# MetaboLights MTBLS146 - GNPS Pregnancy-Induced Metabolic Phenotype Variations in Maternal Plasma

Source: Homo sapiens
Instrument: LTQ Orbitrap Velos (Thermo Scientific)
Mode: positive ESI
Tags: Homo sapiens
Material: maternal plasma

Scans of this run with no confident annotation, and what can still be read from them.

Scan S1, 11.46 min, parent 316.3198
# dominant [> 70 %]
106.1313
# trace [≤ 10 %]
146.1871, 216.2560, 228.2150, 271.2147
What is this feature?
Tentative composition C19H42NO2+. A better scan would help confirm this. Much of the strong signal is not assigned to this ion.

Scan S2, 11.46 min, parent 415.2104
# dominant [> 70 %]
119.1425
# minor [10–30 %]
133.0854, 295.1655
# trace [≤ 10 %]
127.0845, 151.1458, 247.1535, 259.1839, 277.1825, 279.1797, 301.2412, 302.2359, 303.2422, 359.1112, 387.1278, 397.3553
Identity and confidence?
Tentative composition C22H32NaO6+. A better scan would help confirm this. Much of the strong signal is not assigned to this ion.

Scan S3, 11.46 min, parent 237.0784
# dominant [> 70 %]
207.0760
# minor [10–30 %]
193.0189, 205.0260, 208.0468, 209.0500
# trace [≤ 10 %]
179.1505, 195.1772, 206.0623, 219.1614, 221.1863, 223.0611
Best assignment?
Reads as siloxane background ion. A better scan would help confirm this. Estimated probability 0.93.

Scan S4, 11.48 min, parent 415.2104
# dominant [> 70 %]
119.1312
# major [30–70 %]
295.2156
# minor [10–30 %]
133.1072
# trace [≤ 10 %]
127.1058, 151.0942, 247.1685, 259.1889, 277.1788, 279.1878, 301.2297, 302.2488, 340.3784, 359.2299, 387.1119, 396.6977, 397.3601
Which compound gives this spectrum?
Tentative composition C24H31O6+. A better scan would help confirm this. Much of the strong signal is not assigned to this ion.

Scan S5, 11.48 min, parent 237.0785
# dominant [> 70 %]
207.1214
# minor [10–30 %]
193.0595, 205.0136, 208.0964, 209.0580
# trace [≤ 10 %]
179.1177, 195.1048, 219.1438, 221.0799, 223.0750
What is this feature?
Reads as siloxane background ion. A better scan would help confirm this. Estimated probability 0.93.

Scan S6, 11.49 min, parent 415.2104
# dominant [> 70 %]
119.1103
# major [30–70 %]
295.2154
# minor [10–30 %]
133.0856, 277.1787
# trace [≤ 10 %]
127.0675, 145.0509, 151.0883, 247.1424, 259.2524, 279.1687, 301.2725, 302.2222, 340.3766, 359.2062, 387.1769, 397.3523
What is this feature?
Tentative composition C24H31O6+. A better scan would help confirm this. Much of the strong signal is not assigned to this ion.

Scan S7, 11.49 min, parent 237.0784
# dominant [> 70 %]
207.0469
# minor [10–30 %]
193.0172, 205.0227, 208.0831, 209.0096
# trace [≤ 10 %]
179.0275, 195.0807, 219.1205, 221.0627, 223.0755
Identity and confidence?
Reads as siloxane background ion. A better scan would help confirm this. Estimated probability 0.93.

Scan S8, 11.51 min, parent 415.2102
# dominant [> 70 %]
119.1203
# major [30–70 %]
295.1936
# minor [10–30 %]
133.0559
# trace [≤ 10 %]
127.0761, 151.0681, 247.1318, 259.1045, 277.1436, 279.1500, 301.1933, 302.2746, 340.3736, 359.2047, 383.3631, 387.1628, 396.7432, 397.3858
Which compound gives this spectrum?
Tentative composition C24H31O6+. A better scan would help confirm this. Much of the strong signal is not assigned to this ion.

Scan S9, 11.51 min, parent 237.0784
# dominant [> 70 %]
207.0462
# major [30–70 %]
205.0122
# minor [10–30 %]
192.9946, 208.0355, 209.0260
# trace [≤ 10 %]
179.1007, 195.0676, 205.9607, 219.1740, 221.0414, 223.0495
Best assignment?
Reads as siloxane background ion. A better scan would help confirm this. Estimated probability 0.93.

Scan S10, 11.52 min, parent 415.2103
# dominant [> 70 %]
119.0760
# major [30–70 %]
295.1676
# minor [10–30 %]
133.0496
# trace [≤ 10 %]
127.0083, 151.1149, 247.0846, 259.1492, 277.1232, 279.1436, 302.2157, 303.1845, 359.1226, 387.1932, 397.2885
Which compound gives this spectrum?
Tentative composition C24H31O6+. A better scan would help confirm this. Much of the strong signal is not assigned to this ion.

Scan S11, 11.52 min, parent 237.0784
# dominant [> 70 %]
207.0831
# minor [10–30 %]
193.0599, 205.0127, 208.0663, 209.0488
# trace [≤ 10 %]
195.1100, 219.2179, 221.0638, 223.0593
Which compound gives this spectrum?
Reads as siloxane background ion. A better scan would help confirm this. Estimated probability 0.93.

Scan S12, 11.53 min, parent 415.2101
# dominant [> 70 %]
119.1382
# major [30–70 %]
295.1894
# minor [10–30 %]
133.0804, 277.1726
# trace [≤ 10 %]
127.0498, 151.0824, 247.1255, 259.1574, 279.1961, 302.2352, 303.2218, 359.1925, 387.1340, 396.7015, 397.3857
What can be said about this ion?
Tentative composition C24H31O6+. A better scan would help confirm this. Much of the strong signal is not assigned to this ion.

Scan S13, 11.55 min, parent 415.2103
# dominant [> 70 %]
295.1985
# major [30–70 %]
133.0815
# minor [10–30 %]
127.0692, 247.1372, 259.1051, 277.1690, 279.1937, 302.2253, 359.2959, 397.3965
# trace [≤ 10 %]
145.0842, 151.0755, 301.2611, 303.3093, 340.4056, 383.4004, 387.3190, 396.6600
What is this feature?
Tentative composition C24H31O6+. A better scan would help confirm this. Much of the strong signal is not assigned to this ion.

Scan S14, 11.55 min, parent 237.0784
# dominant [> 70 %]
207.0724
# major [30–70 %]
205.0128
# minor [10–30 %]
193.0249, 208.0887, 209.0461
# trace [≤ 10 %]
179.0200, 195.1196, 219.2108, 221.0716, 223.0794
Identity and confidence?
Reads as siloxane background ion. A better scan would help confirm this. Estimated probability 0.93.

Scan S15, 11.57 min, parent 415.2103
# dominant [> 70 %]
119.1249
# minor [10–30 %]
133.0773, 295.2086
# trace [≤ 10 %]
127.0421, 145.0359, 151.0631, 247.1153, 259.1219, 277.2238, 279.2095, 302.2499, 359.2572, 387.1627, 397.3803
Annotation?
Tentative composition C24H31O6+. A better scan would help confirm this. Much of the strong signal is not assigned to this ion.

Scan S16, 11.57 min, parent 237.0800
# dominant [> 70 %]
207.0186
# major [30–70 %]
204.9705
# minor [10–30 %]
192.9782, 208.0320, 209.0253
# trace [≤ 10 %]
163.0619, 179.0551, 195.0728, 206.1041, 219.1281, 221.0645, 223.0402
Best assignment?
Reads as siloxane background ion. A better scan would help confirm this. Estimated probability 0.93.

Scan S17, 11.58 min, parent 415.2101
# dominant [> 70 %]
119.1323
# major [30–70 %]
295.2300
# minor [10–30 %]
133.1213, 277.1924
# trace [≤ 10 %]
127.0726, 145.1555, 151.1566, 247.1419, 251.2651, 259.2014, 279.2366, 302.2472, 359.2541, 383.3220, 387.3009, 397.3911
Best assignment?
Tentative composition C24H31O6+. A better scan would help confirm this. Much of the strong signal is not assigned to this ion.

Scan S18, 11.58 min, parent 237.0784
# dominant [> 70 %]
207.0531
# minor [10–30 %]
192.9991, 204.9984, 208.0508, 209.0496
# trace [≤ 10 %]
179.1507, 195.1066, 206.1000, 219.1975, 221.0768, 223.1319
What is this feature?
Reads as siloxane background ion. A better scan would help confirm this. Estimated probability 0.93.

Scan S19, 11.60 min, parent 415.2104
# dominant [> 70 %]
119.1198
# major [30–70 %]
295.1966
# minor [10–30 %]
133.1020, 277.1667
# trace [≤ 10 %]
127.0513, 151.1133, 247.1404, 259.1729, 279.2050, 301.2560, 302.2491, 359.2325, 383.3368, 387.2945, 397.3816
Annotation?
Tentative composition C24H31O6+. A better scan would help confirm this. Much of the strong signal is not assigned to this ion.

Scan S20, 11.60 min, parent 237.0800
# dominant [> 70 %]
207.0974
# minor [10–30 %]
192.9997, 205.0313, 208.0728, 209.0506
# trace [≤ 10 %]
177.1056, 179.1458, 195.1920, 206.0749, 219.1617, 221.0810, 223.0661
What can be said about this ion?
Reads as siloxane background ion. A better scan would help confirm this. Estimated probability 0.89.

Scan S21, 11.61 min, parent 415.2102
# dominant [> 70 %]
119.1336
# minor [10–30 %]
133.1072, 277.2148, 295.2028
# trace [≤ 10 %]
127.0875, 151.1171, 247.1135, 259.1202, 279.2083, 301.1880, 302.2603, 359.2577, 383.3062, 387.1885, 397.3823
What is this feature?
Tentative composition C24H31O6+. A better scan would help confirm this. Much of the strong signal is not assigned to this ion.

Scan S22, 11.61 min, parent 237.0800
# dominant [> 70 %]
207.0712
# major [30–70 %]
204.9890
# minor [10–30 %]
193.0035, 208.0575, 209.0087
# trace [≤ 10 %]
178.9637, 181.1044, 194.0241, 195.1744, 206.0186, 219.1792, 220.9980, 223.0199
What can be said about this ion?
Reads as siloxane background ion. A better scan would help confirm this. Estimated probability 0.91.

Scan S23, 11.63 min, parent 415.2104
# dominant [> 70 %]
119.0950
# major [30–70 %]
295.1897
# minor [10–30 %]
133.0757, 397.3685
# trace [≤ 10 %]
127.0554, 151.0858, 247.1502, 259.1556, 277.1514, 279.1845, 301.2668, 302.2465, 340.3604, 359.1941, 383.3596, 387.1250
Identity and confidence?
Tentative composition C24H31O6+. A better scan would help confirm this. Much of the strong signal is not assigned to this ion.

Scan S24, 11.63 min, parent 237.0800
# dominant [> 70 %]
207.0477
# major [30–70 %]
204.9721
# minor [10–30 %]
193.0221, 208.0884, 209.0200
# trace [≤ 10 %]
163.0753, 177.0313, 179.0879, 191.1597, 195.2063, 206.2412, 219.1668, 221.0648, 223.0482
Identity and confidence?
Reads as siloxane background ion. A better scan would help confirm this. Estimated probability 0.90.

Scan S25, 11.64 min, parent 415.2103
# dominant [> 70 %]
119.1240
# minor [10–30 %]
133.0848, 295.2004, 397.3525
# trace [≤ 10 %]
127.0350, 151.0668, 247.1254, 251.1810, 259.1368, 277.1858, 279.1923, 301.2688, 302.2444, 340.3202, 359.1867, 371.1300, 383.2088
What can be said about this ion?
Tentative composition C24H31O6+. A better scan would help confirm this. Much of the strong signal is not assigned to this ion.
